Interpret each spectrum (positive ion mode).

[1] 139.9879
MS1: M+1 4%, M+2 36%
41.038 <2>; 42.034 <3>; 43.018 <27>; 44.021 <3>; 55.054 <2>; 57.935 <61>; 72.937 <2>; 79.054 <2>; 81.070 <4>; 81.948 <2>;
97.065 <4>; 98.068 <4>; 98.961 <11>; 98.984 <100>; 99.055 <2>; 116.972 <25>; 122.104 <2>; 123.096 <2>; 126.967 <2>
Likely inorganic or metal-containing ion. A better scan would help confirm this. Retention time: 799 s. Collision energy 35.

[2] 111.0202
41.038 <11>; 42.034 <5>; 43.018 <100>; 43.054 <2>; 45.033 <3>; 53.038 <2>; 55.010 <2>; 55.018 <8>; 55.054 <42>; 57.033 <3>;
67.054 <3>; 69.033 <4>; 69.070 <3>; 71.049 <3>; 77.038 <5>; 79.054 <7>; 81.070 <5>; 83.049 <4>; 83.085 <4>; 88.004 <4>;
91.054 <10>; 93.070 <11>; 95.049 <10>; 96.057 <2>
Low-mass fragments fit 55.018 C3H3O+, 43.018 C2H3O+. Retention time: 801 s. Collision energy 35.

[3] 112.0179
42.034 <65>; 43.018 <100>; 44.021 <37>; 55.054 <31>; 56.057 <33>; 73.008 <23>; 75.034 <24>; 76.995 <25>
No annotation. Retention time: 802 s. Collision energy 35.

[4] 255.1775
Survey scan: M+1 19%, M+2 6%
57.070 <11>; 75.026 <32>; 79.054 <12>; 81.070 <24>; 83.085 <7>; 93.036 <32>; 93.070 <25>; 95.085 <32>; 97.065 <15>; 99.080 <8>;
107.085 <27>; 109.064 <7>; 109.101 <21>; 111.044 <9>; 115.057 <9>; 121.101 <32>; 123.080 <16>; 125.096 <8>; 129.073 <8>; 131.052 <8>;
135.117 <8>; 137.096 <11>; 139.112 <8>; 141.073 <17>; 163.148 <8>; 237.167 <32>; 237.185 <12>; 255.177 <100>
Mass differences fit H2O to 237.167. Formula candidates: C15H27OS+, score 0.89. Under C15H27OS+: fragments: 237.167 C15H25S+, 163.148 C12H19+, 141.073 C8H13S+, 139.112 C9H15O+, 137.096 C9H13O+, 135.117 C10H15+, 131.052 C6H11OS+, 129.073 C7H13S+, 125.096 C8H13O+, 123.080 C8H11O+, 121.101 C9H13+, 115.057 C6H11S+, 109.101 C8H13+, 109.064 C7H9O+, 107.085 C8H11+, 99.080 C6H11O+, 97.065 C6H9O+, 95.085 C7H11+, 93.070 C7H9+, 93.036 C3H9OS+, 83.085 C6H11+, 81.070 C6H9+, 79.054 C6H7+, 75.026 C3H7S+, 57.070 C4H9+. Retention time: 803 s. Collision energy 20.

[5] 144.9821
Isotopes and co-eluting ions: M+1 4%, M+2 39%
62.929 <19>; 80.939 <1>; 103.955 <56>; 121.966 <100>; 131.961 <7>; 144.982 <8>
Likely inorganic or metal-containing ion. Retention time: 803 s. Collision energy 20.

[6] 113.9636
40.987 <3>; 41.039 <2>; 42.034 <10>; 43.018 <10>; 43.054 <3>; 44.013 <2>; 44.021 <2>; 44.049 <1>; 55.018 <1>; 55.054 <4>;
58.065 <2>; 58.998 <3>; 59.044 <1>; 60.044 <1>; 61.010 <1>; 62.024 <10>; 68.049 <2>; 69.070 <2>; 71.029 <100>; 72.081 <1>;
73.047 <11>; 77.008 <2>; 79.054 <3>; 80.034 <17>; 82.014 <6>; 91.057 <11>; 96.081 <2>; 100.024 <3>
No annotation. Retention time: 804 s. Collision energy 35.

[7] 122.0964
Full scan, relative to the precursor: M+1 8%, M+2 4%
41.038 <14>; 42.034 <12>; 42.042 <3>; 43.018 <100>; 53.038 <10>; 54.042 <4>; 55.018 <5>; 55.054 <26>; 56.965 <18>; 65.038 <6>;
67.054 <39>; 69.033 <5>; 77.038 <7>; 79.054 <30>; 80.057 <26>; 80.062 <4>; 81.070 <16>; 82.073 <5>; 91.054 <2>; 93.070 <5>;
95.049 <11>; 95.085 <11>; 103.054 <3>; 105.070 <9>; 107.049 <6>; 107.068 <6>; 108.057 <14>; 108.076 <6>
Ion formula probably C8H12N+. Much of the strong signal is not assigned to this ion. Retention time: 804 s. Collision energy 45.

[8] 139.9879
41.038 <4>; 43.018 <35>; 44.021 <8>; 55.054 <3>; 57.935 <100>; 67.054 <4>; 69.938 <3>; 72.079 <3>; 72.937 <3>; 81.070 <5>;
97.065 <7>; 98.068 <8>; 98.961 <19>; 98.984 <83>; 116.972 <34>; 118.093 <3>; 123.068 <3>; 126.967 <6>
Likely inorganic or metal-containing ion. A better scan would help confirm this. Retention time: 804 s. Collision energy 35.

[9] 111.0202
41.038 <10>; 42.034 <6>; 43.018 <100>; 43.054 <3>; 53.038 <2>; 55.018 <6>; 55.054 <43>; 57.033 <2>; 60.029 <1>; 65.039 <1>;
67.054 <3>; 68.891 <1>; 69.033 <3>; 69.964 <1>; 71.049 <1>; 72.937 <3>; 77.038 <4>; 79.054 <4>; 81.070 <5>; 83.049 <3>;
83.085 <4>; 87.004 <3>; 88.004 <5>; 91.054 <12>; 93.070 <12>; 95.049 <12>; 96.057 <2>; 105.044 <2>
Low-mass fragments fit 55.018 C3H3O+, 43.018 C2H3O+. Retention time: 806 s. Collision energy 35.

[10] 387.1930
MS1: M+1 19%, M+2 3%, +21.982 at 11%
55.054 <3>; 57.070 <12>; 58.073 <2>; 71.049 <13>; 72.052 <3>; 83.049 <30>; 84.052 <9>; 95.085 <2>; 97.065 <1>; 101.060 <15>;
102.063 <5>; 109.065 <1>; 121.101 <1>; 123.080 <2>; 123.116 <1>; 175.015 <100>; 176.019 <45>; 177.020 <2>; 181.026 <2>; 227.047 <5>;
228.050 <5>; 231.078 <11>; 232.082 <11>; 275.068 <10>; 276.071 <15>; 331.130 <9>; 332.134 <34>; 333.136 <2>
Ion formula probably C21H27N2O5+. A better scan would help confirm this. Retention time: 806 s. Collision energy 35.

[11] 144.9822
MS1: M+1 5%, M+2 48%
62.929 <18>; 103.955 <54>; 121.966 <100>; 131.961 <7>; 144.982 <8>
Likely inorganic or metal-containing ion. Retention time: 808 s. Collision energy 20.

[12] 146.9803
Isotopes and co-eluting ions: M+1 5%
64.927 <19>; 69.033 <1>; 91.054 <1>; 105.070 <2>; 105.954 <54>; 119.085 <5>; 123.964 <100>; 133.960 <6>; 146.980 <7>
Likely inorganic or metal-containing ion. Retention time: 808 s. Collision energy 20.

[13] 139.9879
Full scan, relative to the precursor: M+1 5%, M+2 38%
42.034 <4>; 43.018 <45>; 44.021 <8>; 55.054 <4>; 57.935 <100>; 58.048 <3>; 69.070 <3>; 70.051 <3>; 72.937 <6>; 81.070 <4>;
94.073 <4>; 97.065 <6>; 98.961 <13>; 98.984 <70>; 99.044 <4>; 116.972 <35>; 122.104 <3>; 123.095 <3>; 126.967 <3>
Likely inorganic or metal-containing ion. A better scan would help confirm this. Retention time: 809 s. Collision energy 35.

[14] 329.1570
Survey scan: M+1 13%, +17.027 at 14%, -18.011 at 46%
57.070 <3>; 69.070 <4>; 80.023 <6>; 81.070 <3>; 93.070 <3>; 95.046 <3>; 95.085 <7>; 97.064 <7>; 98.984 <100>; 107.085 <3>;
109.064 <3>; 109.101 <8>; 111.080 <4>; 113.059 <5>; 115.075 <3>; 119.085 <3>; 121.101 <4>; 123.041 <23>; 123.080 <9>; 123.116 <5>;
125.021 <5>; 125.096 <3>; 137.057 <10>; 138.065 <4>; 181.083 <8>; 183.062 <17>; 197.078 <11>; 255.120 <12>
Ion formula probably C14H26NaO7+. The call may need more than this one scan. Retention time: 810 s. Collision energy 35.
Peak formulas, by exact mass: 69.070 C5H9+; 95.085 C7H11+; 97.064 C6H9O+; 109.101 C8H13+; 111.080 C7H11O+; 113.059 C6H9O2+; 123.041 C5H8NaO2+; 123.080 C8H11O+; 123.116 C9H15+; 125.021 C4H6NaO3+; 137.057 C6H10NaO2+; 181.083 C8H14NaO3+; 183.062 C7H12NaO4+; 197.078 C8H14NaO4+; 255.120 C11H20NaO5+ (loss of C3H6O2)

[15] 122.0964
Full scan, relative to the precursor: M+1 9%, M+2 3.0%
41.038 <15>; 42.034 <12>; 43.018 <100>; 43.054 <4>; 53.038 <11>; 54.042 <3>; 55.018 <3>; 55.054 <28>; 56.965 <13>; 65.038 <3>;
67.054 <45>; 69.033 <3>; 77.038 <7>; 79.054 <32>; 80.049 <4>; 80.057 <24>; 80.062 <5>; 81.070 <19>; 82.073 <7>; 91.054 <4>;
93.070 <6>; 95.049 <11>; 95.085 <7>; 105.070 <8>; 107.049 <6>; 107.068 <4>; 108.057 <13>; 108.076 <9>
Ion formula probably C8H12N+. Much of the strong signal is not assigned to this ion. Retention time: 811 s. Collision energy 45.

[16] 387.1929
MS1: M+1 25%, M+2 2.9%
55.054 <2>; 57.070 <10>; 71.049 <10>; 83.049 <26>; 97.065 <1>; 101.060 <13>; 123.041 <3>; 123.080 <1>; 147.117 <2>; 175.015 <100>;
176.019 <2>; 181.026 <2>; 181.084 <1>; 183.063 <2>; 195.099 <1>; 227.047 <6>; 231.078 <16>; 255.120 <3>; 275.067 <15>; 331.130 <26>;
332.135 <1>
Ion formula probably C21H27N2O5+. A better scan would help confirm this. Retention time: 811 s. Collision energy 35.

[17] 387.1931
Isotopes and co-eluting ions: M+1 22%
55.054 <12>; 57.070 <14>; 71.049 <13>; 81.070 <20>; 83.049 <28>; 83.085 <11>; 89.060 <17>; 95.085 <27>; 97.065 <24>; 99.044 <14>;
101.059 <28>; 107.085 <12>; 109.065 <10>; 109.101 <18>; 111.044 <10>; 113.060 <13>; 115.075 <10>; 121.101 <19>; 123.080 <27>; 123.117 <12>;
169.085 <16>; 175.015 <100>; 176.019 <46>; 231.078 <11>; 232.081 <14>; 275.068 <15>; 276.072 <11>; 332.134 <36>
Low-mass fragments fit 123.117 C9H15+, 123.080 C8H11O+, 121.101 C9H13+, 115.075 C6H11O2+, 113.060 C6H9O2+, 111.044 C6H7O2+, 109.101 C8H13+, 109.065 C7H9O+, 107.085 C8H11+, 101.059 C5H9O2+, 99.044 C5H7O2+, 97.065 C6H9O+, 95.085 C7H11+, 89.060 C4H9O2+, 83.085 C6H11+, 83.049 C5H7O+, 81.070 C6H9+, 71.049 C4H7O+, 57.070 C4H9+, 55.054 C4H7+. Retention time: 812 s. Collision energy 35.

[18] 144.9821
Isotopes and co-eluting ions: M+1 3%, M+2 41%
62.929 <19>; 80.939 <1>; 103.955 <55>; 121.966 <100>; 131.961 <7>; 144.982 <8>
Likely inorganic or metal-containing ion. Retention time: 813 s. Collision energy 20.

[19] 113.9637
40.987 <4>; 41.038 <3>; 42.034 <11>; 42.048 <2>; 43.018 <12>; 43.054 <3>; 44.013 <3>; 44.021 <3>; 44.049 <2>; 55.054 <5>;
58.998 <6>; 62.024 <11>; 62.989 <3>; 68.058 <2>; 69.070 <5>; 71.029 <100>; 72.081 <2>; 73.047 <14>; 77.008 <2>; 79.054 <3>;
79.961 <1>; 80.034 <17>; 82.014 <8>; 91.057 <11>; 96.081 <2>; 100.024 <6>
Unknown. Retention time: 813 s. Collision energy 35.

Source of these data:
Organism or sample type: Homo sapiens
MS platform: Thermo Orbitrap Fusion Lumos Tribrid
Sample metadata: health: leukemia, short-term responder to CD19 CAR T therapy; treatment: rapamycin (mTOR inhibitor); material: CAR-T cells; method: reversed-phase positive mode; outcome: Short term responders
Title: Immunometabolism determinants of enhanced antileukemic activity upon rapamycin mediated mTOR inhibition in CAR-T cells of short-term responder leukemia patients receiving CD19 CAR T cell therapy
